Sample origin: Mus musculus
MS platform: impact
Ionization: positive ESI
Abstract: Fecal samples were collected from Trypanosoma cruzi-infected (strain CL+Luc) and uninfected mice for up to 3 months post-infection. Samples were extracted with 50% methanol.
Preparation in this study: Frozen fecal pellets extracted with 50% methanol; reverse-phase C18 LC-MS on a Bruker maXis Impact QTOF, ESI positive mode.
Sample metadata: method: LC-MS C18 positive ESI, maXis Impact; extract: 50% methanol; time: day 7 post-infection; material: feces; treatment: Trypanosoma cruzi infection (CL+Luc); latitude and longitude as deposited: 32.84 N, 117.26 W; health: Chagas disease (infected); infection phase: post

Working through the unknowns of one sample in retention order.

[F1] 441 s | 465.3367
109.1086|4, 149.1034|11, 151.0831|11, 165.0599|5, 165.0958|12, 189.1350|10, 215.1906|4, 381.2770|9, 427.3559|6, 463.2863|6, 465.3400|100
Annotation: Ion formula probably C29H46NaO3+. Another ion of the same compound would help confirm this.

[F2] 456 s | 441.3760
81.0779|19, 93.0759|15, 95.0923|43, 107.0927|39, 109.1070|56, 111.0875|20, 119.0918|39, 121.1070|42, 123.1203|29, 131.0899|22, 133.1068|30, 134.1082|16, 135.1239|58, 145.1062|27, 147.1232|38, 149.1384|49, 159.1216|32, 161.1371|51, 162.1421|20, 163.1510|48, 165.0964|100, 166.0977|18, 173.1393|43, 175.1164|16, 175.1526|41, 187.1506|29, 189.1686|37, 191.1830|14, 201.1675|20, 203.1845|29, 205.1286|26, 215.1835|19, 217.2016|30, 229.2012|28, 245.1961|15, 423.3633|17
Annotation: Ion formula probably C30H49O2+. Some main peaks are unassigned, so the spectrum may be mixed.

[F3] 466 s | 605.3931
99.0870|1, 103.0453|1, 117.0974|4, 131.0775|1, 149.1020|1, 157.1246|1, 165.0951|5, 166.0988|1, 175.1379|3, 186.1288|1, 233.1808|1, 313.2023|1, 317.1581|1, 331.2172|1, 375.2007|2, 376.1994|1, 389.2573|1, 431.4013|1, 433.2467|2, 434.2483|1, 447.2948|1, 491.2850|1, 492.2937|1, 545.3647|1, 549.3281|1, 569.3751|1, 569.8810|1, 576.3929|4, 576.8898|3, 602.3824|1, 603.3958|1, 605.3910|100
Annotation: Precursor loses 2 H2O to 569.3751, C4H8 to 549.3281. Fragments with one fitting formula: 157.1246 C9H17O2+. Formula: undetermined. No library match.

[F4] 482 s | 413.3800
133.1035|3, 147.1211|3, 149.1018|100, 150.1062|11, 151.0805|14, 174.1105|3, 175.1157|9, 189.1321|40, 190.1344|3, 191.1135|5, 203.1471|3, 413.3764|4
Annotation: Ion formula probably C29H49O+. This scan alone may not settle the call. Some main peaks are unassigned, so the spectrum may be mixed.

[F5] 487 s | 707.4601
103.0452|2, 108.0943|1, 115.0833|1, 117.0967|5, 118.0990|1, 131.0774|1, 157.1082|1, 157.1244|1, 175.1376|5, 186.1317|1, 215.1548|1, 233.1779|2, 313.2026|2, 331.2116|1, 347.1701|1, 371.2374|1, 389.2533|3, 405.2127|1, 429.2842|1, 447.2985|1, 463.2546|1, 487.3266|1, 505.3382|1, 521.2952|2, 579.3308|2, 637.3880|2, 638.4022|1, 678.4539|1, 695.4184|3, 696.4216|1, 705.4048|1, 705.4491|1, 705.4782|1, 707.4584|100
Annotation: Ion formula probably C34H68NaO13+. This scan alone may not settle the call.

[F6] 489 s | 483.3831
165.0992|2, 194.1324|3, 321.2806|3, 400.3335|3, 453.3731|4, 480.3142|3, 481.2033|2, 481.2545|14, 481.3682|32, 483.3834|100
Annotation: Ion formula probably C30H52NaO3+. This scan alone may not settle the call.

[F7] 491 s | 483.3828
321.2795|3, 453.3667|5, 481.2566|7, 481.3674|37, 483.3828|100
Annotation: Ion formula probably C30H52NaO3+. This scan alone may not settle the call.

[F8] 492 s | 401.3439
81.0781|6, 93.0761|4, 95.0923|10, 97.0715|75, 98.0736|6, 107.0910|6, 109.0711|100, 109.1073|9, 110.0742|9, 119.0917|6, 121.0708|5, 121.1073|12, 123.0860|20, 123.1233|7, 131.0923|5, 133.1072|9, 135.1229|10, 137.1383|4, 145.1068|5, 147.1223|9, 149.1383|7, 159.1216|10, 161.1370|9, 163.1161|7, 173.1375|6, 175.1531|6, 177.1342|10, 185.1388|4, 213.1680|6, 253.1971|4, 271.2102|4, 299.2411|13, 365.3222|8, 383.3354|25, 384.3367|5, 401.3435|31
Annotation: Ion C27H45O2+, likely [M+H]+ of C27H44O2; structure open. Some main peaks are unassigned, so the spectrum may be mixed.

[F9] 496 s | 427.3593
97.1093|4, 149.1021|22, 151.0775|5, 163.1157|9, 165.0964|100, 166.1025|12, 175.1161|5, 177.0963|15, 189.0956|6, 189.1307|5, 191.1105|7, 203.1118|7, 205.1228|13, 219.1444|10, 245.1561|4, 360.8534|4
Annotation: Ion formula probably C29H47O2+. This scan alone may not settle the call. Some main peaks are unassigned, so the spectrum may be mixed.

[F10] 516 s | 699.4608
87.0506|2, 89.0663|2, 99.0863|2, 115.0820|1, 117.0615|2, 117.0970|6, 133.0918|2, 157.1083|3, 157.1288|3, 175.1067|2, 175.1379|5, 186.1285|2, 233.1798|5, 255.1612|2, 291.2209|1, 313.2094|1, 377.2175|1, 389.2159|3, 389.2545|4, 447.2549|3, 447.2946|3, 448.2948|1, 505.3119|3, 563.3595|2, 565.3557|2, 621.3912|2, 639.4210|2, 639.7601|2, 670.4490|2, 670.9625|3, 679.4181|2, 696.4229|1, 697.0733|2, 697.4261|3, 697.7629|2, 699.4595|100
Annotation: Formula: undetermined. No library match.

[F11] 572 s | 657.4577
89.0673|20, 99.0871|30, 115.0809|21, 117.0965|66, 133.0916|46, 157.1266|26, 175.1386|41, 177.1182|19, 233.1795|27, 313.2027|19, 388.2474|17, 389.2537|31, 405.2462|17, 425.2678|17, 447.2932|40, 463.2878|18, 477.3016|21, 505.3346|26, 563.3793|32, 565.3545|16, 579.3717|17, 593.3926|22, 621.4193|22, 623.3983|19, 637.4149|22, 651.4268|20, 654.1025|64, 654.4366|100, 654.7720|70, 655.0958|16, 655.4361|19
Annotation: Ion formula probably C34H66NaO10+. This spectrum alone may not be enough to confirm it. Some main peaks are unassigned, so the spectrum may be mixed.

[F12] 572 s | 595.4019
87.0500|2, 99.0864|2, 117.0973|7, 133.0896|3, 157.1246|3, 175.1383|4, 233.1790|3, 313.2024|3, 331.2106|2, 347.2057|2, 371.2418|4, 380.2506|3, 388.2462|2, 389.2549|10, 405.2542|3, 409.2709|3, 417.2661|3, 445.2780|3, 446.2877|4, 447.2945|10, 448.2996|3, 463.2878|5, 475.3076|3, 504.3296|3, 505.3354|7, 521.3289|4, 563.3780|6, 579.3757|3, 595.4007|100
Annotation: Precursor loses CH4O to 563.3780. Fragments with one fitting formula: 157.1246 C9H17O2+. Formula: undetermined. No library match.

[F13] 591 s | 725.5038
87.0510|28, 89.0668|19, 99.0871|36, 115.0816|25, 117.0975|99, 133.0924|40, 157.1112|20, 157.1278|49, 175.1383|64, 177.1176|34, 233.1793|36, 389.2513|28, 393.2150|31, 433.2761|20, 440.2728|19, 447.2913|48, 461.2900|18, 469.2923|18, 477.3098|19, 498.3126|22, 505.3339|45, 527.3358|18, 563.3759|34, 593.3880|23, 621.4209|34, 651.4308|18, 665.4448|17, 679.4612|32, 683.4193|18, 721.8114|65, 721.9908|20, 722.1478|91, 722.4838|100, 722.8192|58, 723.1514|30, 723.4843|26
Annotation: Precursor loses C2H6O to 679.4612. Formula: undetermined. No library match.

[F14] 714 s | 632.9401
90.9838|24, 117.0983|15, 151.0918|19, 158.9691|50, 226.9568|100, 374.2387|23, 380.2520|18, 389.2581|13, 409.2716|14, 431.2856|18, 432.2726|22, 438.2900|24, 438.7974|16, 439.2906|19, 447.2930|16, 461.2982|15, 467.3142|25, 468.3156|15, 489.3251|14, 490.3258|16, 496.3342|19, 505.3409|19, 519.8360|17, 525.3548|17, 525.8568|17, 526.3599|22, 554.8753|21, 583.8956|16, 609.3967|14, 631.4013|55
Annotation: Likely inorganic or metal-containing ion. This scan alone may not settle the call.

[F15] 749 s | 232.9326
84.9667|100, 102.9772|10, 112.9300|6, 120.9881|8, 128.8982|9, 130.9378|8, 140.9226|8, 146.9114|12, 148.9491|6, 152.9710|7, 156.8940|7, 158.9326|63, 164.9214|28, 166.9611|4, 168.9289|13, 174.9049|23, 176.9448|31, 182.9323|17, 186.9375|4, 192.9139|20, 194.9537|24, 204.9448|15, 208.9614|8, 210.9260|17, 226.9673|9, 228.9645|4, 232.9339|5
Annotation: Likely inorganic or metal-containing ion.
